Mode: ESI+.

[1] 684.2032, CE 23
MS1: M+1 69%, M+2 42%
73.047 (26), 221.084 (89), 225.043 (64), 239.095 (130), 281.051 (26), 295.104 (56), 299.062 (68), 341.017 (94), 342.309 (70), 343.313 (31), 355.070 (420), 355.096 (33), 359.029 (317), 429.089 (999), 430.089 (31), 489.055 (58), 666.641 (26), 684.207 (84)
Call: Likely siloxane background ion. Retention time: 532 s.

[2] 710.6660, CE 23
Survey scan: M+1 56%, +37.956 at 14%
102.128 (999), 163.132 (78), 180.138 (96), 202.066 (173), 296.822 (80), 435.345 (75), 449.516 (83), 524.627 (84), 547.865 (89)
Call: Best ion formula, uncertain: C44H88NO5+. Retention time: 527 s.
Peaks: 102.128: C6H16N+ | 180.138: C11H18NO+

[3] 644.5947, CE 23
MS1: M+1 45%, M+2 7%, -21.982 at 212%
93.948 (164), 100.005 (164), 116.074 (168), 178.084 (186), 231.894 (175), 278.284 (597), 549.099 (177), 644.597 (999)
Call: The ion is C40H79NNaO3+. Another ion of the same compound would help confirm this. Retention time: 532 s.

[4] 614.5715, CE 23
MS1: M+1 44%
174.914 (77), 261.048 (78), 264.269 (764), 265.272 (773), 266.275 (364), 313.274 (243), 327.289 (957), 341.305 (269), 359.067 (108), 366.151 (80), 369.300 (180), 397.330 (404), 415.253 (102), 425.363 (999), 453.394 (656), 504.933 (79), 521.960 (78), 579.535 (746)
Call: The ion is C37H76NO5+. Some main peaks are unassigned, so the spectrum may be mixed. Retention time: 534 s.

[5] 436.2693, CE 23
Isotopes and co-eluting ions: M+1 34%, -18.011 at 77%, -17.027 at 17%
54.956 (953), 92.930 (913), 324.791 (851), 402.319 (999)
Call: Best ion formula, uncertain: C24H38NO6+. Some main peaks are unassigned, so the spectrum may be mixed. Retention time: 530 s.

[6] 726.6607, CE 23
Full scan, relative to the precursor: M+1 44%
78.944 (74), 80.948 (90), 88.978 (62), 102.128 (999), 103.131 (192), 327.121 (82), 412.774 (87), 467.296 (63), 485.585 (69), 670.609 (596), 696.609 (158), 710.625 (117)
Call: Best ion formula, uncertain: C44H88NO6+. Retention time: 534 s.

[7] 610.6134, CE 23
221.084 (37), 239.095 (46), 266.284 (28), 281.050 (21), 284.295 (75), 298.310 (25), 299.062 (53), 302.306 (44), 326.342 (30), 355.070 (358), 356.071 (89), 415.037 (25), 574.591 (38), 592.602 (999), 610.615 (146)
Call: Tentatively the lipid Cer 39:0;O2 (C39H79NO3, [M+H]+). The spectrum may be mixed. Retention time: 529 s.
Peaks: 284.295: C18H38NO+ | 302.306: C18H40NO2+ | 592.602: C39H78NO2+ (H2O lost) | 610.615: precursor

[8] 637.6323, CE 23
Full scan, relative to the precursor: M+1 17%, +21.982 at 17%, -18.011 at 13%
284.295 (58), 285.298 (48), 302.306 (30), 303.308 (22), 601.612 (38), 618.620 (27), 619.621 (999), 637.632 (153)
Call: Best ion formula, uncertain: C41H82NO3+. What was isolated is the M+1 isotope of that ion. Retention time: 532 s.

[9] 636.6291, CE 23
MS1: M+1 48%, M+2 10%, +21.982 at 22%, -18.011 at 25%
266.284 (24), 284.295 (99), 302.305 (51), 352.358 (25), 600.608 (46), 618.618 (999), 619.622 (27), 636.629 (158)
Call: Tentatively the lipid Cer 41:1;O2 (C41H81NO3, [M+H]+). Retention time: 531 s.
Peaks: 284.295: C18H38NO+ | 302.305: C18H40NO2+ | 600.608: C41H78NO+ (2 H2O lost) | 618.618: C41H80NO2+ (H2O lost) | 636.629: precursor

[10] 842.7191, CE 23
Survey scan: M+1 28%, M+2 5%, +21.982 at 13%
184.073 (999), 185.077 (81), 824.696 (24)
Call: Lipid SM 44:2;O2 (C49H97N2O6P, [M+H]+); chains and positions are not fixed. What was isolated is the M+1 isotope of that ion. Retention time: 529 s.

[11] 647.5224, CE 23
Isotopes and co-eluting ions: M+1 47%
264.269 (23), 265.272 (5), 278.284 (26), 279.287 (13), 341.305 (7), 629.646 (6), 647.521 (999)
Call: The ion is C38H72NaO6+. Another ion of the same compound would help confirm this. Retention time: 533 s.

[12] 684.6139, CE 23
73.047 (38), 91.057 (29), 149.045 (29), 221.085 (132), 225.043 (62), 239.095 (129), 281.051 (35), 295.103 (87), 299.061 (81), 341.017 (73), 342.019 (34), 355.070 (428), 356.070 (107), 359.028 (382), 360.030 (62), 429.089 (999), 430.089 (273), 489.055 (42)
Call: Likely siloxane background ion. The spectrum may be mixed. Retention time: 534 s.

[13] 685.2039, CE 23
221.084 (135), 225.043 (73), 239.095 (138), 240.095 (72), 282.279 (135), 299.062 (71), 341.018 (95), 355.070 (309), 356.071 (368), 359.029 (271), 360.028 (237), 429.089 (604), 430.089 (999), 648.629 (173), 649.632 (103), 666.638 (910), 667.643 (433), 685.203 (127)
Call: Likely siloxane background ion. The spectrum may be mixed. Retention time: 527 s.

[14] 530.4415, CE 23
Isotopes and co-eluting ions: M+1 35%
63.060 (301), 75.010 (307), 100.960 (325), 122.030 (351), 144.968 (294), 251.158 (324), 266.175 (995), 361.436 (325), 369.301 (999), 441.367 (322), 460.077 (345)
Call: The ion is C30H60NO6+. A better scan would help confirm this. Retention time: 530 s.

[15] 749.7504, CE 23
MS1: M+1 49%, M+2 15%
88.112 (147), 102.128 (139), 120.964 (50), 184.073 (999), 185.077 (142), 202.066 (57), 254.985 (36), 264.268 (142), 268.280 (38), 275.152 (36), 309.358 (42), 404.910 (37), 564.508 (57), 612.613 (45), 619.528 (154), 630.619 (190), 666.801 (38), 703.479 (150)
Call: Unassigned. Retention time: 535 s.

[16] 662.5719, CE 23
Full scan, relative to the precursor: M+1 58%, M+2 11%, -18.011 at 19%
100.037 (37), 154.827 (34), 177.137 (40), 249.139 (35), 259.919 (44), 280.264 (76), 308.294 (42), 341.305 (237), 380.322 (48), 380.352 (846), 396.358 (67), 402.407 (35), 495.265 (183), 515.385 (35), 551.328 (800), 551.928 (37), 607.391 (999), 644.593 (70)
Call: The ion is C41H76NO5+. Some main peaks are unassigned, so the spectrum may be mixed. Retention time: 524 s.

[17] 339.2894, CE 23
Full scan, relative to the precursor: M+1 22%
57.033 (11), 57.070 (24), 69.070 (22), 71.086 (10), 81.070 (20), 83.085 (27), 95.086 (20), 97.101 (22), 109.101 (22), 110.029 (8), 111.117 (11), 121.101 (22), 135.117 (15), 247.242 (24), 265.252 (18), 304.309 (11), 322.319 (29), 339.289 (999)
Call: The ion is C21H39O3+. Retention time: 529 s.
Peaks: 57.033: C3H5O+ | 57.070: C4H9+ | 69.070: C5H9+ | 71.086: C5H11+ | 81.070: C6H9+ | 83.085: C6H11+ | 95.086: C7H11+ | 97.101: C7H13+ | 109.101: C8H13+ | 111.117: C8H15+ | 121.101: C9H13+ | 135.117: C10H15+ | 247.242: C18H31+ (C3H8O3 lost) | 265.252: C18H33O+ (C3H6O2 lost) | 339.289: precursor

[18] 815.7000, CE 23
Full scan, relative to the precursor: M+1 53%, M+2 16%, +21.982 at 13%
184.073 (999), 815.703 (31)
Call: C47H96N2O6P+; most likely C47H95N2O6P as [M+H]+. No structure assigned. Retention time: 532 s.
Peaks: 184.073: C5H15NO4P+ | 815.703: precursor

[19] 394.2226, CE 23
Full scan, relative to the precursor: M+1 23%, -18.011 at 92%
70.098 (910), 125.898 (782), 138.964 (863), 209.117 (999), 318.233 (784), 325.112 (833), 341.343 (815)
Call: Best ion formula, uncertain: C21H32NO6+. Another ion of the same compound would help confirm this. Retention time: 529 s.

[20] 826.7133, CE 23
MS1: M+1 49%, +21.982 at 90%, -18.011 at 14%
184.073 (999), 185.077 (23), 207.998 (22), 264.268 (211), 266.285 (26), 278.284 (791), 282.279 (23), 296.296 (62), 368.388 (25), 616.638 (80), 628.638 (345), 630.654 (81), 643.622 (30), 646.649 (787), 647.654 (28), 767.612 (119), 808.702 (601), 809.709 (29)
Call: Losses from the precursor: H2O to 808.702, C6H12O6 to 646.649. Retention time: 533 s.

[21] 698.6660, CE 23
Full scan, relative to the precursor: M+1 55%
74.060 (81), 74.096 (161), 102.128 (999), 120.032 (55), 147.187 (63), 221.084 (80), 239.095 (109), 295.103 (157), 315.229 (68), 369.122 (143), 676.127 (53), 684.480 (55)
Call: Tentatively the lipid Cer 43:0;O4 (C43H87NO5, [M+H]+). A better scan would help confirm this. Retention time: 534 s.
Peaks: 74.060: C3H8NO+ | 74.096: C4H12N+ | 102.128: C6H16N+

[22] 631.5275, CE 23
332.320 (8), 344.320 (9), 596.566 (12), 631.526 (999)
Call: The ion is C38H72NaO5+. Another ion of the same compound would help confirm this. The spectrum may be mixed. Retention time: 527 s.

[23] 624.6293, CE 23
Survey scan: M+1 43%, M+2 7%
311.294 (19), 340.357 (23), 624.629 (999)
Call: Best ion formula, uncertain: C40H82NO3+. Likely class: Fatty Acyls. Retention time: 535 s.
Peaks: 311.294: C20H39O2+ | 340.357: C22H46NO+ | 624.629: precursor
Candidates for C40H81NO3 [M+H]+, with the chance of each: 2-[2-hydroxyethyl(octadecyl)amino]ethyl octadecanoate, CCCCCCCCCCCCCCCCCCN(CCO)CCOC(=O)CCCCCCCCCCCCCCCCC 0.26 | other 0.74

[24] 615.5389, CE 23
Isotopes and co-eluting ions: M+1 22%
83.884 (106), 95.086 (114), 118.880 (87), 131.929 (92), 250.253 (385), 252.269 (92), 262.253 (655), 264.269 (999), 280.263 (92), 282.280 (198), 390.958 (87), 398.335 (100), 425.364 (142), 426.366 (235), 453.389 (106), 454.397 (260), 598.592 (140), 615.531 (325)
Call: The ion is C36H72NO6+. Likely class: Glycerolipids. What was isolated is the M+1 isotope of that ion. Retention time: 525 s.

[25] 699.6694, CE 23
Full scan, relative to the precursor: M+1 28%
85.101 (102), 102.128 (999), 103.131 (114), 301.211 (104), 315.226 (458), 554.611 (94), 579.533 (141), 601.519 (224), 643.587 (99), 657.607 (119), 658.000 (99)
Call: The ion is C43H88NO5+. What was isolated is the M+1 isotope of that ion. Retention time: 535 s.

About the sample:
Species: Homo sapiens
MS platform: Thermo Orbitrap Exploris 240
Study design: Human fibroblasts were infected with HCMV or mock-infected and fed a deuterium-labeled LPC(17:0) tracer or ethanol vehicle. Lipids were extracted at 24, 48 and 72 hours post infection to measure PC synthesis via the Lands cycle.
Strain: HFF-hTERT fibroblasts
Material: cultured fibroblast cells
Treatment: HCMV infection (TB40/E-GFP)
Time: 72 hours post infection
Sample: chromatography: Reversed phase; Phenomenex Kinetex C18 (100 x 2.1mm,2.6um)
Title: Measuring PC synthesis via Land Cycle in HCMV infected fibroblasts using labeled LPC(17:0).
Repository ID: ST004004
